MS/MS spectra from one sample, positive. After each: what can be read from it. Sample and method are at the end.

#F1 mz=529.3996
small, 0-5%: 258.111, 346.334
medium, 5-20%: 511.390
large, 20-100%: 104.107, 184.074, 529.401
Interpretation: Mass differences fit H2O to 511.390. Ranked ion formulas (unconfirmed): C32H53N2O4+ (score 0.72, explains 93%); C25H58N2O7P+ (score 0.25, explains 100%). If right, neutral C32H52N2O4, [M+H]+. Under C32H53N2O4+: fragment formulas: 511.390 C32H51N2O3+, 104.107 C5H14NO+. tR 8.2 min.

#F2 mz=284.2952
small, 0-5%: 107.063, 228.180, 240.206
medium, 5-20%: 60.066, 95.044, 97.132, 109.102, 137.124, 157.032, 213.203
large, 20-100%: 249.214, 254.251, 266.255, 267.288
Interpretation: Best ion formula, uncertain: C18H38NO+. Some main peaks are unassigned, so the spectrum may be mixed. tR 9.0 min.

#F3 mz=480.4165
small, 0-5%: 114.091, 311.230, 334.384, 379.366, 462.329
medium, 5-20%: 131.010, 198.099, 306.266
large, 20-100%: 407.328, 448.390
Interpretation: C28H54N3O3+; most likely C28H53N3O3 as [M+H]+. No structure assigned. A better scan would help confirm this. tR 8.8 min.
Peak assignments: 448.390 C27H50N3O2+ (loss of CH4O) | 407.328 C24H43N2O3+ (loss of C4H11N) | 306.266 C19H34N2O+• | 114.091 C6H12NO+

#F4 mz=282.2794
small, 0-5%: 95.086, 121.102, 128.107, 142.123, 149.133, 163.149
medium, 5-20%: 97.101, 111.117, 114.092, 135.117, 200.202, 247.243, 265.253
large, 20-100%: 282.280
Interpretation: Tentatively the lipid FA 18:1 amide (C18H35NO, [M+H]+). tR 8.7 min.
Peak assignments: 282.280 C18H36NO+ precursor | 265.253 C18H33O+ (loss of NH3) | 247.243 C18H31+ (loss of H2O + NH3) | 200.202 C12H26NO+ (loss of C6H10) | 149.133 C11H17+ | 142.123 C8H16NO+ | 135.117 C10H15+ | 128.107 C7H14NO+ | 121.102 C9H13+ | 114.092 C6H12NO+ | 111.117 C8H15+ | 97.101 C7H13+ | 95.086 C7H11+

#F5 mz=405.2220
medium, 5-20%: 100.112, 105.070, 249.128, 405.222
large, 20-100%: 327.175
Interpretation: Best ion formula, uncertain: C30H29O+. tR 9.0 min.
Peak assignments: 405.222 C30H29O+ precursor | 327.175 C24H23O+ (loss of C6H6) | 249.128 C18H17O+ | 105.070 C8H9+

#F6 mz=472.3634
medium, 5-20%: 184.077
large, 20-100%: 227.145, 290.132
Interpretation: The ion is C26H50NO6+. A better scan would help confirm this. tR 8.4 min.

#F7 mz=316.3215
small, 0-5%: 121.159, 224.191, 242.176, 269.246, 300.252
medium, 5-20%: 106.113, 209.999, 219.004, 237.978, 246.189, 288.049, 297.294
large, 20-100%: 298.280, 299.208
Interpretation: Best ion formula, uncertain: C19H42NO2+. Some main peaks are unassigned, so the spectrum may be mixed. tR 8.9 min.

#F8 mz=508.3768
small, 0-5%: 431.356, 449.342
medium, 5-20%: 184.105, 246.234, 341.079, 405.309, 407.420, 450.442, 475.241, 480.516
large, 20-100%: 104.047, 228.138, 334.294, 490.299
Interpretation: Best ion formula, uncertain: C26H55NO6P+. tR 8.7 min.
Peak assignments: 228.138 C15H18NO+

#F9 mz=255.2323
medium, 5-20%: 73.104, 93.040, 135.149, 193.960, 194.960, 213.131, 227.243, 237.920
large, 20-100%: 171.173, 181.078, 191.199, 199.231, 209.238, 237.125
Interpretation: The ion is C16H31O2+. A better scan would help confirm this. Some main peaks are unassigned, so the spectrum may be mixed. tR 8.6 min.

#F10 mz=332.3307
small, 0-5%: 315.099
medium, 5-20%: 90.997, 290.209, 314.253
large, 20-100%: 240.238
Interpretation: Best ion formula, uncertain: C23H42N+. A better scan would help confirm this. Some main peaks are unassigned, so the spectrum may be mixed. tR 8.4 min.

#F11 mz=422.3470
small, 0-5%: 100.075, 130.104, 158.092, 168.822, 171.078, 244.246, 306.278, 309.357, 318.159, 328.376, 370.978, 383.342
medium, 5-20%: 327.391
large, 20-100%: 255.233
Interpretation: Best ion formula, uncertain: C22H48NO6+. A better scan would help confirm this. Some main peaks are unassigned, so the spectrum may be mixed. tR 8.2 min.

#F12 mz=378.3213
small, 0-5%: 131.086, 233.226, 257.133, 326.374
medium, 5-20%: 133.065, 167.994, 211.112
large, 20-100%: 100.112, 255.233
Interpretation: Low-mass fragments fit 100.112 C6H14N+. Ranked ion formulas (unconfirmed): C20H44NO5+ (score 0.38, explains 42%). tR 8.4 min.

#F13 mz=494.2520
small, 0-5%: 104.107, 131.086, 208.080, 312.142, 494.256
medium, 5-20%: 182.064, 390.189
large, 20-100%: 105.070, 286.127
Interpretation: Low-mass fragments fit 105.070 C8H9+. tR 8.8 min.

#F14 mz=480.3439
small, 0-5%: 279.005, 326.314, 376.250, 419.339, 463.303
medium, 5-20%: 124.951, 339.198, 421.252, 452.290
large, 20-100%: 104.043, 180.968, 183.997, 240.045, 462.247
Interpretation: Best ion formula, uncertain: C24H51NO6P+. A better scan would help confirm this. Some main peaks are unassigned, so the spectrum may be mixed. tR 8.3 min.

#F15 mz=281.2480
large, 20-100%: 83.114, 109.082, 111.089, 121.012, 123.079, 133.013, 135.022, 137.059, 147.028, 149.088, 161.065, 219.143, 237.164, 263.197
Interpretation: The ion is C18H33O2+. A better scan would help confirm this. Some main peaks are unassigned, so the spectrum may be mixed. tR 8.9 min.

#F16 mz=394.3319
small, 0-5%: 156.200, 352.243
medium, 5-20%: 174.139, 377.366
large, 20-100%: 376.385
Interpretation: Best ion formula, uncertain: C24H44NO3+. A better scan would help confirm this. Some main peaks are unassigned, so the spectrum may be mixed. tR 8.7 min.

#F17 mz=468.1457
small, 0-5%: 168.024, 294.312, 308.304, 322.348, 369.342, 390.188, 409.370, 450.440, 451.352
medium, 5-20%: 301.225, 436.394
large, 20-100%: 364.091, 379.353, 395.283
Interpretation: Best ion formula, uncertain: C22H28Cl2N3O4+. A better scan would help confirm this. Some main peaks are unassigned, so the spectrum may be mixed. tR 9.1 min.

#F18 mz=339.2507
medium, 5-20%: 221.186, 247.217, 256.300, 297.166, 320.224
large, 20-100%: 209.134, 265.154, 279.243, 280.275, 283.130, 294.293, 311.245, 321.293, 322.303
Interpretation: The ion is C18H36NaO4+. This ion alone may not settle the call. Some main peaks are unassigned, so the spectrum may be mixed. tR 8.7 min.

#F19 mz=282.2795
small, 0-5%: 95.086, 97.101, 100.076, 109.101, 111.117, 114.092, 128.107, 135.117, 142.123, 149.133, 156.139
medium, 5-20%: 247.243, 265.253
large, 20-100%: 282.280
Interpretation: Tentatively the lipid FA 18:1 amide (C18H35NO, [M+H]+). tR 9.3 min.
Peak assignments: 282.280 C18H36NO+ precursor | 265.253 C18H33O+ (loss of NH3) | 247.243 C18H31+ (loss of H2O + NH3) | 156.139 C9H18NO+ | 149.133 C11H17+ | 142.123 C8H16NO+ | 135.117 C10H15+ | 128.107 C7H14NO+ | 114.092 C6H12NO+ | 111.117 C8H15+ | 109.101 C8H13+ | 100.076 C5H10NO+ | 97.101 C7H13+ | 95.086 C7H11+

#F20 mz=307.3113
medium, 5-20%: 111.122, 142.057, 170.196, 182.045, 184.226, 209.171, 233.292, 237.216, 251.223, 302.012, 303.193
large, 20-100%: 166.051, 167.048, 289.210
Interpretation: Best ion formula, uncertain: C20H39N2+. A better scan would help confirm this. Some main peaks are unassigned, so the spectrum may be mixed. tR 8.9 min.

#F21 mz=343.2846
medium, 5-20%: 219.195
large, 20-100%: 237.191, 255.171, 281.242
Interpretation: The ion is C20H39O4+. A better scan would help confirm this. Some main peaks are unassigned, so the spectrum may be mixed. tR 8.9 min.

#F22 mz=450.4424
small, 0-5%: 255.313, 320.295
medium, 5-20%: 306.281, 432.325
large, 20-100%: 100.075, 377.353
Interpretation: Best ion formula, uncertain: C28H56N3O+. tR 8.8 min.
Peak assignments: 377.353 C24H45N2O+ (loss of C4H11N) | 320.295 C21H38NO+ | 306.281 C20H36NO+ | 100.075 C5H10NO+

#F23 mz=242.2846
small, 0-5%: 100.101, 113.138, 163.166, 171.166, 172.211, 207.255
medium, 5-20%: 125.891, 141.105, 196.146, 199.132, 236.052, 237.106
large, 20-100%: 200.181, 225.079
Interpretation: The ion is C16H36N+. Some main peaks are unassigned, so the spectrum may be mixed. tR 8.9 min.

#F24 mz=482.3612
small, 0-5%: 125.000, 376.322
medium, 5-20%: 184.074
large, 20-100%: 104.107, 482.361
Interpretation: Likely the lipid LPC O-16:0 (C24H52NO6P, [M+H]+). tR 8.4 min.
Peak assignments: 482.361 C24H53NO6P+ precursor | 184.074 C5H15NO4P+ | 104.107 C5H14NO+

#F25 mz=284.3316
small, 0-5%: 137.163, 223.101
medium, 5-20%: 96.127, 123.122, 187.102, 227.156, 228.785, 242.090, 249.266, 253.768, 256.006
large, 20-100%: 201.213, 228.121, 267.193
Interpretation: Best ion formula, uncertain: C19H42N+. Some main peaks are unassigned, so the spectrum may be mixed. tR 8.5 min.

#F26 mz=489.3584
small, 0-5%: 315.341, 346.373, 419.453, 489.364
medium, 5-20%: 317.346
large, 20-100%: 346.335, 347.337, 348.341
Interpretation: The ion is C30H49O5+. A better scan would help confirm this. tR 8.1 min.
Chance of each structure for C30H48O5 [M+H]+: bayogenin, CC1(C)CCC2(C(=O)O)CCC3(C)C(=CCC4C5(C)CC(O)C(O)C(C)(CO)C5CCC43C)C2C1: 0.11 | other: 0.89

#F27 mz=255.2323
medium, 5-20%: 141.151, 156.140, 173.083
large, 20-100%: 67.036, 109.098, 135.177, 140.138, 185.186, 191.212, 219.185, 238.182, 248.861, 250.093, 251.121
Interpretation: The ion is C16H31O2+. A better scan would help confirm this. Some main peaks are unassigned, so the spectrum may be mixed. tR 8.1 min.

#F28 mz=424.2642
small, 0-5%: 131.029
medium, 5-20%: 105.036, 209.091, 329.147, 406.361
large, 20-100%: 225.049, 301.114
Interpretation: The ion is C30H34NO+. A better scan would help confirm this. Some main peaks are unassigned, so the spectrum may be mixed. tR 9.2 min.

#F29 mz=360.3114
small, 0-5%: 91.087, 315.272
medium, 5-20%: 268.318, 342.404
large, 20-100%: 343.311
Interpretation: Best ion formula, uncertain: C20H42NO4+. This ion alone may not settle the call. tR 8.9 min.

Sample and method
Source: Homo sapiens
Mass spectrometer: LTQ Orbitrap Velos
Preparation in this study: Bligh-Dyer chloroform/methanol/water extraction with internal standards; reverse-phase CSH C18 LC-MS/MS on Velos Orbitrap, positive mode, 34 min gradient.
Sample: treatment: SARS-CoV-2 infection (USA-WA1/2020); strain: HEK293T-ACE2; material: cells
Data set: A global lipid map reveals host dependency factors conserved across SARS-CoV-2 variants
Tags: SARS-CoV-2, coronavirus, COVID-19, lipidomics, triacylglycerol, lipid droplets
